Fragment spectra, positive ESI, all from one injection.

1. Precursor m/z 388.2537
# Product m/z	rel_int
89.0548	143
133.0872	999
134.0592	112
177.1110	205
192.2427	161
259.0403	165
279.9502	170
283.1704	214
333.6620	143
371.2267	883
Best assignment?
Tentative composition C16H38NO9+. Elutes at 2.4 min.
Fragment ions: 177.1110 C8H17O4+ | 371.2267 C16H35O9+ (loss of NH3)

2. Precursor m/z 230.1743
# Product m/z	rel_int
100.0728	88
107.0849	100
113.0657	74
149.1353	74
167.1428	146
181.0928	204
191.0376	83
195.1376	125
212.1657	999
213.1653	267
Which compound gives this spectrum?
Ion formula C12H24NO3+; adduct and structure open. Elutes at 3.0 min.

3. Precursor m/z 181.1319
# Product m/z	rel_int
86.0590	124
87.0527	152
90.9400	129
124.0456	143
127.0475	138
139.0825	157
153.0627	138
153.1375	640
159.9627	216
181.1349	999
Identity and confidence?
Losses from the precursor: CO to 153.1375. Fragments with one fitting formula: 86.0590 C4H8NO+. Elutes at 3.2 min.

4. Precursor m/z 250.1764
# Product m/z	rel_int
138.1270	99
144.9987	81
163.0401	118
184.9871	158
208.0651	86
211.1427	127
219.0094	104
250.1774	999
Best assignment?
Ion formula C13H25NNaO2+; adduct and structure open. Another ion of the same compound would help confirm this. Elutes at 3.4 min.

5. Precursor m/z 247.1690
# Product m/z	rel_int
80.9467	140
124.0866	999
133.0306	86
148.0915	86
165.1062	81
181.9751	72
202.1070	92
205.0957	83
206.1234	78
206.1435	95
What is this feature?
Tentative composition C12H19N6+. Elutes at 9.7 min.
Fragment ions: 124.0866 C6H10N3+ | 202.1070 C10H12N5+ (loss of C2H7N)

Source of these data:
MS platform: maXis
Run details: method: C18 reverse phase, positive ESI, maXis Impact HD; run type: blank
Study: HMP cultures full set
Accession: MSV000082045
